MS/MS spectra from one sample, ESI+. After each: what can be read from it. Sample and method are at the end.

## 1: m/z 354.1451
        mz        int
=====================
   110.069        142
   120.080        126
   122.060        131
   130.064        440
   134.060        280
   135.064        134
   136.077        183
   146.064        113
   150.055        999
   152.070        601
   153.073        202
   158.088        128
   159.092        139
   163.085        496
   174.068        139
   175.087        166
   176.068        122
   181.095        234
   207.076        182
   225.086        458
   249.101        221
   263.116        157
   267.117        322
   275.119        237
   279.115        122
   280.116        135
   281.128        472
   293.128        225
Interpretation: C19H20N3O4+; most likely C19H19N3O4 as [M+H]+. No structure assigned. It comes off at 3.2 min.
Structure candidates for C19H19N3O4 [M+H]+, most likely first: Cc1ncc(CO)c(C2NC(C(=O)O)Cc3c2[nH]c2ccccc32)c1O 46% | Cc1ncc(CO)c(C=NC(Cc2c[nH]c3ccccc23)C(=O)O)c1O 9% | O=C(O)C1=CC(=CC=NC(Cc2c[nH]c3ccccc23)C(=O)O)CCN1 3% | none of these 42%
Peak formulas, by exact mass: 120.080: C8H10N+ | 122.060: C7H8NO+ | 130.064: C9H8N+ | 134.060: C8H8NO+ | 136.077: C8H10NO+ | 150.055: C8H8NO2+ | 152.070: C8H10NO2+ | 159.092: C10H11N2+ | 163.085: C9H11N2O+ | 175.087: C10H11N2O+ | 181.095: C9H13N2O2+ | 207.076: C10H11N2O3+ | 225.086: C10H13N2O4+ | 249.101: C16H13N2O+ | 263.116: C17H15N2O+ loss of C2H5NO3 | 275.119: C18H15N2O+ loss of CH5NO3 | 279.115: C17H15N2O2+ loss of C2H5NO2 | 281.128: C17H17N2O2+ loss of C2H3NO2 | 293.128: C18H17N2O2+ loss of CH3NO2

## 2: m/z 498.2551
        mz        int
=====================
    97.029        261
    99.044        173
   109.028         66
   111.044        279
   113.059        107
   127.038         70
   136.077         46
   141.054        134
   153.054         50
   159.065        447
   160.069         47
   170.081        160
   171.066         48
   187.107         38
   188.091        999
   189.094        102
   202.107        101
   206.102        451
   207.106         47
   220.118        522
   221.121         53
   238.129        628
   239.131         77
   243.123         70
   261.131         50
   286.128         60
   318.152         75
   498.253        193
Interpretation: Tentative formulas, best first: C21H40NO12+ 0.61; C25H40NO7S+ 0.21. The first would be C21H39NO12 as [M+H]+. Assuming C21H40NO12+: assigned ions: 318.152 C14H24NO7+, 261.131 C12H21O6+, 243.123 C12H19O5+, 238.129 C9H20NO6+, 220.118 C9H18NO5+, 206.102 C8H16NO5+, 202.107 C9H16NO4+, 188.091 C8H14NO4+, 171.066 C8H11O4+, 170.081 C8H12NO3+, 159.065 C7H11O4+, 153.054 C8H9O3+, 141.054 C7H9O3+, 127.038 C6H7O3+, 113.059 C6H9O2+, 111.044 C6H7O2+, 109.028 C6H5O2+, 99.044 C5H7O2+, 97.029 C5H5O2+. It comes off at 3.2 min.

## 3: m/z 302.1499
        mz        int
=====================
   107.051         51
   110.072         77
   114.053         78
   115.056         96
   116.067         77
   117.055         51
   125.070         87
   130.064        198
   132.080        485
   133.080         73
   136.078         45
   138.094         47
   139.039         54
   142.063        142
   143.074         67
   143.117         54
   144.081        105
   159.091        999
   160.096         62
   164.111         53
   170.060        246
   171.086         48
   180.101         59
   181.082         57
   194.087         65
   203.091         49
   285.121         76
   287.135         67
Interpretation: [M+H]+ of C16H19N3O3; probably trp-pro, NC(Cc1c[nH]c2ccccc12)C(=O)N1CCCC1C(=O)O or a near isomer. It comes off at 3.2 min.
Structure candidates for C16H19N3O3 [M+H]+, most likely first: trp-pro, NC(Cc1c[nH]c2ccccc12)C(=O)N1CCCC1C(=O)O 79% | none of these 21%
Peak formulas, by exact mass: 107.051: C7H7O+ | 110.072: C5H8N3+ | 114.053: C5H8NO2+ | 115.056: C9H7+ | 117.055: C5H9O3+ | 125.070: C6H9N2O+ | 130.064: C9H8N+ | 132.080: C9H10N+ | 139.039: C7H7O3+ | 142.063: C10H8N+ | 143.117: C7H15N2O+ | 144.081: C10H10N+ | 159.091: C10H11N2+ | 170.060: C11H8NO+ | 180.101: C10H14NO2+ | 285.121: C16H17N2O3+ loss of NH3

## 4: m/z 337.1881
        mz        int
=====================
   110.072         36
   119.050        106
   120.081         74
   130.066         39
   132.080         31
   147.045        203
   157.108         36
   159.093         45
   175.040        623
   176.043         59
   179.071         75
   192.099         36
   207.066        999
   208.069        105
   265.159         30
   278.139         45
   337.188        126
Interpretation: [M+H]+ of C16H24N4O4; best candidate, uncertain: Sinapoylagmatine, COc1cc(C=CC(=O)NCCCCN=C(N)N)cc(OC)c1O. It comes off at 3.3 min.
Structure candidates for C16H24N4O4 [M+H]+, most likely first: Sinapoylagmatine, COc1cc(C=CC(=O)NCCCCN=C(N)N)cc(OC)c1O 64% | none of these 36%
Peak formulas, by exact mass: 119.050: C8H7O+ | 120.081: C8H10N+ | 147.045: C9H7O2+ | 159.093: C10H11N2+ | 175.040: C10H7O3+ | 179.071: C10H11O3+ | 207.066: C11H11O4+ | 278.139: C15H20NO4+ loss of CH5N3 | 337.188: C16H25N4O4+ (precursor)

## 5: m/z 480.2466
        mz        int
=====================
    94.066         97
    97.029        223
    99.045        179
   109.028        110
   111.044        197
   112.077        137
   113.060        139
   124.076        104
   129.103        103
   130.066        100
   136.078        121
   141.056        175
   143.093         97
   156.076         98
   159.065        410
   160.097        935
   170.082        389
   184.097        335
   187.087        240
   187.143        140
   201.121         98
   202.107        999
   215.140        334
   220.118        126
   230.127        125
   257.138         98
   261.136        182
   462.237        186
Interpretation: Mass differences fit H2O to 462.237. Low-mass fragments fit 94.066 C6H8N+. It comes off at 3.3 min.

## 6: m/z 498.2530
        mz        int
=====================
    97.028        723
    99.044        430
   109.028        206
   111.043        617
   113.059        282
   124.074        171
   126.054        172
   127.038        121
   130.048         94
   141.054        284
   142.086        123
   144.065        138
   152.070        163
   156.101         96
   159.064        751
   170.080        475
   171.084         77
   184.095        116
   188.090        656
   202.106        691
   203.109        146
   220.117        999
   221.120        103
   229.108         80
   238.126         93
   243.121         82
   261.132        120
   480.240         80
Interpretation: Tentative formulas, best first: C21H40NO12+ 0.42; C25H40NO7S+ 0.32; C28H36NO7+ 0.23. It comes off at 3.3 min.

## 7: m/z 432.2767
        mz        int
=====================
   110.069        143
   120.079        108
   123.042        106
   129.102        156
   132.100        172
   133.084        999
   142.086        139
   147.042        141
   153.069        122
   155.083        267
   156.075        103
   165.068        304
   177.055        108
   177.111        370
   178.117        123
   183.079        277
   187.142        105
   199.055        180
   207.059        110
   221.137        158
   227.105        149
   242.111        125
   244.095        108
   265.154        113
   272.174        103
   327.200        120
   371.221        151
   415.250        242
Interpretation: [M+NH4]+ of C18H38O10; a weak lead is Nonaethylene glycol, OCCOCCOCCOCCOCCOCCOCCOCCOCCO or something close to it. This scan alone may not settle the call. It comes off at 3.4 min.
Structure candidates for C18H38O10 [M+NH4]+, most likely first: Nonaethylene glycol, OCCOCCOCCOCCOCCOCCOCCOCCOCCO 43% | none of these 57%
Peak formulas, by exact mass: 123.042: C7H7O2+ | 133.084: C6H13O3+ | 147.042: C9H7O2+ | 153.069: C12H9+ | 177.055: C10H9O3+ | 177.111: C8H17O4+ | 183.079: C13H11O+ | 221.137: C10H21O5+ | 227.105: C15H15O2+ | 327.200: C14H31O8+ | 415.250: C18H39O10+ loss of NH3

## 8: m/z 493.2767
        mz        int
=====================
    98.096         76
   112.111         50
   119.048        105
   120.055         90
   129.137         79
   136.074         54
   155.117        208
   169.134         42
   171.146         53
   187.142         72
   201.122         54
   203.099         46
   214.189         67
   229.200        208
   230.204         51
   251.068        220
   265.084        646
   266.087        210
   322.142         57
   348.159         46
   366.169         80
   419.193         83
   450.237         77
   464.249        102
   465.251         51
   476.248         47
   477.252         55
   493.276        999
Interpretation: [M+H]+ of C28H36N4O4; a weak lead is O=C1C2c3cc(ccc3OC2c2ccc(O)cc2)C2CC(O)=NCCCN1CCCCNCCCN2 or something close to it. It comes off at 3.4 min.
Structure candidates for C28H36N4O4 [M+H]+, most likely first: O=C1C2c3cc(ccc3OC2c2ccc(O)cc2)C2CC(O)=NCCCN1CCCCNCCCN2 35% | O=C1CC2NCCCNCCCCN(CCCN1)C(=O)C=Cc1ccc(O)c(c1)Oc1ccc2cc1 12% | O=C1CC2NCCCNCCCCN(CCCN1)C(=O)C1c3c(cccc32)OC1c1ccc(O)cc1 11% | O=C1CC2NCCCCNCCCN(CCCN1)C(=O)C1c3cc2ccc3OC1c1ccc(O)cc1 6% | none of these 36%
Peak formulas, by exact mass: 98.096: C6H12N+ | 112.111: C7H14N+ | 119.048: C8H7O+ | 120.055: C6H6N3+ | 129.137: C7H17N2+ | 136.074: C8H10NO+ | 155.117: C8H15N2O+ | 169.134: C9H17N2O+ | 187.142: C9H19N2O2+ | 201.122: C9H17N2O3+ | 214.189: C11H24N3O+ | 229.200: C11H25N4O+ | 251.068: C16H11O3+ | 265.084: C17H13O3+ | 322.142: C20H20NO3+ | 348.159: C22H22NO3+ | 366.169: C22H24NO4+ | 419.193: C25H27N2O4+ loss of C3H10N2 | 450.237: C26H32N3O4+ loss of C2H5N | 464.249: C27H34N3O4+ loss of CH3N | 465.251: C26H33N4O4+ loss of C2H4 | 477.252: C27H33N4O4+ loss of CH4 | 493.276: C28H37N4O4+ (precursor)

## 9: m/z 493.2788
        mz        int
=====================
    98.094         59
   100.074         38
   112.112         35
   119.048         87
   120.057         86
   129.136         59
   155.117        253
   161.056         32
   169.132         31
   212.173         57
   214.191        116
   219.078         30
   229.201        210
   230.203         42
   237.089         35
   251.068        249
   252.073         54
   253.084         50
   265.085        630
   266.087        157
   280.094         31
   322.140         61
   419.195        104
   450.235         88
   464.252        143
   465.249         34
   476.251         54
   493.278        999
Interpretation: [M+H]+ of C28H36N4O4; a weak lead is O=C1CC2NCCCNCCCCN(CCCN1)C(=O)C1c3c(cccc32)OC1c1ccc(O)cc1 or something close to it. It comes off at 3.5 min.
Structure candidates for C28H36N4O4 [M+H]+, most likely first: O=C1C2c3cc(ccc3OC2c2ccc(O)cc2)C2CC(O)=NCCCN1CCCCNCCCN2 27% | O=C1CC2NCCCNCCCCN(CCCN1)C(=O)C=Cc1ccc(O)c(c1)Oc1ccc2cc1 15% | O=C1CC2NCCCNCCCCN(CCCN1)C(=O)C1c3c(cccc32)OC1c1ccc(O)cc1 14% | none of these 44%
Peak formulas, by exact mass: 98.094: C6H12N+ | 112.112: C7H14N+ | 119.048: C8H7O+ | 155.117: C8H15N2O+ | 161.056: C5H9N2O4+ | 169.132: C9H17N2O+ | 212.173: C11H22N3O+ | 214.191: C11H24N3O+ | 229.201: C11H25N4O+ | 251.068: C16H11O3+ | 253.084: C16H13O3+ | 265.085: C17H13O3+ | 280.094: C17H14NO3+ | 322.140: C20H20NO3+ | 419.195: C25H27N2O4+ loss of C3H10N2 | 450.235: C26H32N3O4+ loss of C2H5N | 464.252: C27H34N3O4+ loss of CH3N | 465.249: C26H33N4O4+ loss of C2H4 | 476.251: C28H34N3O4+ loss of NH3 | 493.278: C28H37N4O4+ (precursor)

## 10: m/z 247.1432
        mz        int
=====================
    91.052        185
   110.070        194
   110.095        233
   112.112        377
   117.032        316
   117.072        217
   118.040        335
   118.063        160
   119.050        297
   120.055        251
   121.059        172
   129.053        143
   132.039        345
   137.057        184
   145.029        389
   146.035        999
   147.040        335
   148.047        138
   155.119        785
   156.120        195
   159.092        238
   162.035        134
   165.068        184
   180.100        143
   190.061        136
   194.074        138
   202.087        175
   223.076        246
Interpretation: Tentative formulas, best first: C14H19N2O2+ 0.32. Low-mass fragments fit 112.112 C7H14N+. It comes off at 3.5 min.

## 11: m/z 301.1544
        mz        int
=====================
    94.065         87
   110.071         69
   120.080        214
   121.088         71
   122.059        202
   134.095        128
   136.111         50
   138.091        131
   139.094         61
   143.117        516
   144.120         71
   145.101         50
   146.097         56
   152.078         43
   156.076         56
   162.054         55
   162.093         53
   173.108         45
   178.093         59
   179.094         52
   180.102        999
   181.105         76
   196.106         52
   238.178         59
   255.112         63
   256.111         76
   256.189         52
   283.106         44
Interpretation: C17H21N2O3+; most likely C17H20N2O3 as [M+H]+. No structure assigned. This scan alone may not settle the call. It comes off at 3.5 min.
Peak formulas, by exact mass: 94.065: C6H8N+ | 120.080: C8H10N+ | 122.059: C7H8NO+ | 134.095: C9H12N+ | 136.111: C9H14N+ | 138.091: C8H12NO+ | 143.117: C7H15N2O+ | 145.101: C11H13+ | 146.097: C10H12N+ | 162.054: C9H8NO2+ | 162.093: C10H12NO+ | 173.108: C11H13N2+ | 180.102: C10H14NO2+ | 255.112: C15H15N2O2+ loss of C2H6O

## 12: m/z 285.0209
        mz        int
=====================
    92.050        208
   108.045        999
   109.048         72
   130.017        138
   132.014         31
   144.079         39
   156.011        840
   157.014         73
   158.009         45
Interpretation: [M+H]+ of C10H9ClN4O2S, probably Sulfachloropyridazine, Nc1ccc(S(=O)(=O)Nc2ccc(Cl)nn2)cc1. It comes off at 3.5 min.
Structure candidates for C10H9ClN4O2S [M+H]+, most likely first: Sulfachloropyridazine, Nc1ccc(S(=O)(=O)Nc2ccc(Cl)nn2)cc1 89% | Sulfaclozine, Nc1ccc(S(=O)(=O)Nc2cncc(Cl)n2)cc1 4% | none of these 7%
Peak formulas, by exact mass: 92.050: C6H6N+ from *c1ccc(N)cc1 | 108.045: C6H6NO+ | 130.017: C4H5ClN3+ from *Nc1ccc(Cl)nn1 | 156.011: C6H6NO2S+ from *S(=O)(=O)c1ccc(N)cc1

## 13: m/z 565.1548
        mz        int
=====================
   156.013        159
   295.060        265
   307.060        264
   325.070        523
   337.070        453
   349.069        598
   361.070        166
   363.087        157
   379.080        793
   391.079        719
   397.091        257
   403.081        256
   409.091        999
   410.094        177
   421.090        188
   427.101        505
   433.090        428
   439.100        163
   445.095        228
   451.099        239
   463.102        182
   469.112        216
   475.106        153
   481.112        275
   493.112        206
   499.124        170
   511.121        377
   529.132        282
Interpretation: The ion is C26H29O14+. Class: Flavonoids. It comes off at 3.6 min.
Peak formulas, by exact mass: 295.060: C17H11O5+ | 307.060: C18H11O5+ | 325.070: C18H13O6+ | 337.070: C19H13O6+ | 397.091: C21H17O8+ | 403.081: C23H15O7+ | 421.090: C23H17O8+ | 427.101: C22H19O9+ | 433.090: C24H17O8+ | 439.100: C23H19O9+ | 451.099: C24H19O9+ | 463.102: C25H19O9+ | 469.112: C24H21O10+ loss of C2H8O4 | 481.112: C25H21O10+ loss of CH8O4 | 493.112: C26H21O10+ loss of H8O4 | 499.124: C25H23O11+ loss of CH6O3 | 511.121: C26H23O11+ loss of 3 H2O | 529.132: C26H25O12+ loss of 2 H2O

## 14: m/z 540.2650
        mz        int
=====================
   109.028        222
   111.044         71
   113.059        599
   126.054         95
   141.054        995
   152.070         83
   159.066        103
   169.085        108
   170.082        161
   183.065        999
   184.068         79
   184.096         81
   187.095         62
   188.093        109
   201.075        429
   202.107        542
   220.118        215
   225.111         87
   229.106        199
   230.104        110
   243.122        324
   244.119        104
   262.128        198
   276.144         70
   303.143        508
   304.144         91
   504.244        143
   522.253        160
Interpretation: Best ion formula, uncertain: C23H42NO13+. It comes off at 3.6 min.
Peak formulas, by exact mass: 109.028: C6H5O2+ | 111.044: C6H7O2+ | 113.059: C6H9O2+ | 126.054: C6H8NO2+ | 141.054: C7H9O3+ | 152.070: C8H10NO2+ | 159.066: C7H11O4+ | 169.085: C9H13O3+ | 170.082: C8H12NO3+ | 183.065: C9H11O4+ | 184.096: C9H14NO3+ | 187.095: C9H15O4+ | 188.093: C8H14NO4+ | 201.075: C9H13O5+ | 202.107: C9H16NO4+ | 220.118: C9H18NO5+ | 225.111: C12H17O4+ | 229.106: C11H17O5+ | 230.104: C10H16NO5+ | 243.122: C12H19O5+ | 244.119: C11H18NO5+ | 262.128: C11H20NO6+ | 276.144: C12H22NO6+ | 303.143: C14H23O7+ | 504.244: C23H38NO11+ loss of 2 H2O | 522.253: C23H40NO12+ loss of H2O

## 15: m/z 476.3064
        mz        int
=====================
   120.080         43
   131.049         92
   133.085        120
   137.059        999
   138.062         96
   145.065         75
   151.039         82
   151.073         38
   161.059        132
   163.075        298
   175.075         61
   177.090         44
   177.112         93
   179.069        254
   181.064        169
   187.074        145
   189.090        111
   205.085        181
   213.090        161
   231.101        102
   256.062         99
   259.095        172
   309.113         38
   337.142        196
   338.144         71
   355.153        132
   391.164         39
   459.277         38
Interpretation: [M+NH4]+ of C20H42O11, probably decaethylene glycol, OCCOCCOCCOCCOCCOCCOCCOCCOCCOCCO. This scan alone may not settle the call. It comes off at 3.6 min.
Structure candidates for C20H42O11 [M+NH4]+, most likely first: decaethylene glycol, OCCOCCOCCOCCOCCOCCOCCOCCOCCOCCO 81% | none of these 19%
Peak formulas, by exact mass: 131.049: C9H7O+ | 133.085: C6H13O3+ from *CCOCCOCCO | 137.059: C8H9O2+ | 145.065: C10H9O+ | 151.039: C8H7O3+ | 161.059: C10H9O2+ | 163.075: C10H11O2+ | 175.075: C11H11O2+ | 177.090: C11H13O2+ | 177.112: C8H17O4+ from *CCOCCOCCOCCO | 179.069: C10H11O3+ | 181.064: C13H9O+ | 187.074: C12H11O2+ | 189.090: C12H13O2+ | 205.085: C12H13O3+ | 213.090: C14H13O2+ | 231.101: C14H15O3+

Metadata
The study covers: Homo sapiens, Rattus norvegicus
Acquired on: maXis
Preparation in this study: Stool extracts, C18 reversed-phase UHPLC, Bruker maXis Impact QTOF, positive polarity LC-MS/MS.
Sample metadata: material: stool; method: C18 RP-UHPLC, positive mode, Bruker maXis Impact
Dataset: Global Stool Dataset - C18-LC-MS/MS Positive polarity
Keywords: Stool
Accession: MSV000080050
